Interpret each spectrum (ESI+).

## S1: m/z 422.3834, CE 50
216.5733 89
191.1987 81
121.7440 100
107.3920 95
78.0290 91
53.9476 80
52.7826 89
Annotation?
Composition C23H52NO5+; not identified further. A better scan would help confirm this. Some main peaks are unassigned, so the spectrum may be mixed. Observed at 0.8 min.

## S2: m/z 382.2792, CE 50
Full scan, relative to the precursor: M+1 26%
276.8097 12
276.0815 15
273.1449 14
115.0756 39 C6H11O2+
89.0721 12
59.0491 100 C3H7O+
What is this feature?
Tentative composition C18H40NO7+. Estimated probability 0.73. Observed at 0.8 min.
Structure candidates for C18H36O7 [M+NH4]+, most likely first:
  CCOCCOC(CC(CC)OCCOC)OCCCCCC(=O)O, p=11%
  something else, p=89%

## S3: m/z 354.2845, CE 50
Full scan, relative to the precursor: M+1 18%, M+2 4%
158.9967 15
69.9179 14
64.9219 16
59.0491 100 C3H7O+
Best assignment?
Tentative composition C17H40NO6+. Estimated probability 0.52. Observed at 0.9 min.

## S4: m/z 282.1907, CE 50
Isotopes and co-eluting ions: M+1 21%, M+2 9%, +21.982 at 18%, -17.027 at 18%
228.7648 29
179.9527 32
133.0863 36 C6H13O3+
129.8594 34
89.0598 100 C4H9O2+
59.0493 36 C3H7O+
What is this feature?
Tentatively 18-Crown-6, C1COCCOCCOCCOCCOCCO1 (C12H24O6, [M+NH4]+). Estimated probability 0.57. Observed at 0.9 min.
Structure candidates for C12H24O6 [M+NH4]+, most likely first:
  18-Crown-6, C1COCCOCCOCCOCCOCCO1, p=57%
  something else, p=43%

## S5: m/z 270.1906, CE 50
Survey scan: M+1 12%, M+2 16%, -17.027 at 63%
225.0790 15
133.0865 21 C6H13O3+
103.0754 45 C5H11O2+ (piece *CCOCCOC)
103.0388 14 C4H7O3+
89.0598 61 C4H9O2+
65.0322 15
63.9793 15
59.0491 100 C3H7O+
51.0392 14
Annotation?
Likely 2,5,8,11,14-Pentaoxahexadecan-16-ol, COCCOCCOCCOCCOCCO (C11H24O6, [M+NH4]+). Likely class: Organooxygen compounds. Estimated probability 0.88. Observed at 0.9 min.
Structure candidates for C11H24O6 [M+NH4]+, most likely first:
  2,5,8,11,14-Pentaoxahexadecan-16-ol, COCCOCCOCCOCCOCCO, p=88%
  something else, p=12%

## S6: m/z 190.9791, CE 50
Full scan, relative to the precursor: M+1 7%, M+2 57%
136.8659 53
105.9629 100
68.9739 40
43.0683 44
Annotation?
Reads as inorganic or metal-containing ion. Estimated probability 0.65. Observed at 1.0 min.

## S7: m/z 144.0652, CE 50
144.0652 100 precursor
98.0599 51 C5H8NO+ loss of CH2O2
77.0706 42
70.0651 66 C4H8N+ loss of C2H2O3
66.0957 40
Identity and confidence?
Composition C6H10NO3+; not identified further. Likely class: Carboxylic acids and derivatives. Estimated probability 1.00. The spectrum may be mixed. Observed at 1.1 min.
Structure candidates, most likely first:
  Aminoadipate, NC(CCCC(=O)O)C(=O)O as [M+H-H2O]+, p=30%
  O=C1CCCC(C(=O)O)N1 as [M+H]+, p=4%
  something else, p=66%

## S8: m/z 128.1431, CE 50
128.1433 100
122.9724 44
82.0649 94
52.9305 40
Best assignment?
Tentative composition C8H18N+. The spectrum may be mixed. Observed at 1.1 min.

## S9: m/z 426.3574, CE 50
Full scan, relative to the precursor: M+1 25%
85.0282 100 C4H5O2+
68.0030 12
Annotation?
Composition C25H48NO4+; not identified further. A better scan would help confirm this. Estimated probability 0.94. Observed at 1.5 min.

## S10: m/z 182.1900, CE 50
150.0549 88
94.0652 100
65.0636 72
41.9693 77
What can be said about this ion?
Tentative composition C12H24N+. Some main peaks are unassigned, so the spectrum may be mixed. Observed at 1.6 min.

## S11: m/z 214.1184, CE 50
214.1182 66 precursor
168.0766 100 C7H10N3O2+ loss of C2H6O
125.5543 37
Best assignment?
C9H16N3O3+; most likely C9H15N3O3 as [M+H]+. No structure assigned. A better scan would help confirm this. Estimated probability 0.71. The spectrum may be mixed. Observed at 3.0 min.

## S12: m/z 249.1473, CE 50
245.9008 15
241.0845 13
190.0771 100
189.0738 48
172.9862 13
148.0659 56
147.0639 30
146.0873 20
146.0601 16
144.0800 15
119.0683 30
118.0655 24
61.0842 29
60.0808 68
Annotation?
Small ions: 60.0808 C3H10N+. Observed at 3.2 min.

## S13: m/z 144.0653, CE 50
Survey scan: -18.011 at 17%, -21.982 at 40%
144.0660 100 precursor
98.0600 55 C5H8NO+ loss of CH2O2
44.0552 31
Best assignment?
C6H10NO3+; most likely C6H9NO3 as [M+H]+. No structure assigned. A better scan would help confirm this. Estimated probability 0.77. Observed at 3.4 min.
Structure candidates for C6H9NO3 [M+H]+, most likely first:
  2-methyl-3-oxopyrrolidine-2-carboxylic acid, CC1(C(=O)O)NCCC1=O, p=12%
  something else, p=88%

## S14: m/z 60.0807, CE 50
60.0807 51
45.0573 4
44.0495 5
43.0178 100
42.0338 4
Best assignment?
Tentative composition C3H10N+. Possibly formed in the source. The spectrum may be mixed. Observed at 3.5 min.

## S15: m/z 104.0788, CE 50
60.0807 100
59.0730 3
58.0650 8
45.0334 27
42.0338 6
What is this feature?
Unassigned. The spectrum may be mixed. Observed at 3.7 min.

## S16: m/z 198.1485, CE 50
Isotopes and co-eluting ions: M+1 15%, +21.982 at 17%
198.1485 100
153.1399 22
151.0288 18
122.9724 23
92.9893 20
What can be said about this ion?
Tentative composition C11H20NO2+. Observed at 3.8 min.

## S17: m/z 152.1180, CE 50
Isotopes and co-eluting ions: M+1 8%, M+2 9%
152.1183 52 precursor
137.0946 100 C7H11N3+•
122.0711 47 C6H8N3+ loss of C2H6
72.4284 23
Which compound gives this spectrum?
C8H14N3+; most likely C8H13N3 as [M+H]+. No structure assigned. Estimated probability 0.92. Observed at 4.5 min.

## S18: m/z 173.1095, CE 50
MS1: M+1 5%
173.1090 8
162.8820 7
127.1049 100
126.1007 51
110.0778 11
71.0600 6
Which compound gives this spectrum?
Losses from the precursor: CH2O2 to 127.1049. Small ions: 71.0600 C3H7N2+. Observed at 5.0 min.

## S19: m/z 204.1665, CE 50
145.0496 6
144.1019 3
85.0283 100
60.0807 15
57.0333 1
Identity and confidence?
Unknown. The spectrum may be mixed. Observed at 5.1 min.

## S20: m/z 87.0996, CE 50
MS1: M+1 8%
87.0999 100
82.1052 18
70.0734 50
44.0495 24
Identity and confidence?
Composition C5H12N+; not identified further. What was isolated is the M+1 isotope of that ion. Observed at 5.4 min.

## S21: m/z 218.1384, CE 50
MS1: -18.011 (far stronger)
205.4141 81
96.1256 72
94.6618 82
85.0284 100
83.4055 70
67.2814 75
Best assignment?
Composition C10H20NO4+; not identified further. Another ion of the same compound would help confirm this. Some main peaks are unassigned, so the spectrum may be mixed. Observed at 5.4 min.

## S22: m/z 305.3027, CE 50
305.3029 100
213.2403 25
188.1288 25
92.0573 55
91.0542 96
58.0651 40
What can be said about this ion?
Composition C21H38N+; not identified further. Likely class: Benzene and substituted derivatives. What was isolated is the M+1 isotope of that ion. Estimated probability 0.98. Observed at 6.0 min.

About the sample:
Sample origin: Homo sapiens (uninfected)
Acquired on: Thermo Orbitrap Exploris 240
Sample: material: red blood cells; time: 8 h; health: uninfected; treatment: vehicle (DMSO); chromatography: HILIC; Atlantis Premier BEH Z-HILIC (100 x 2.1mm, 1.7um)
Data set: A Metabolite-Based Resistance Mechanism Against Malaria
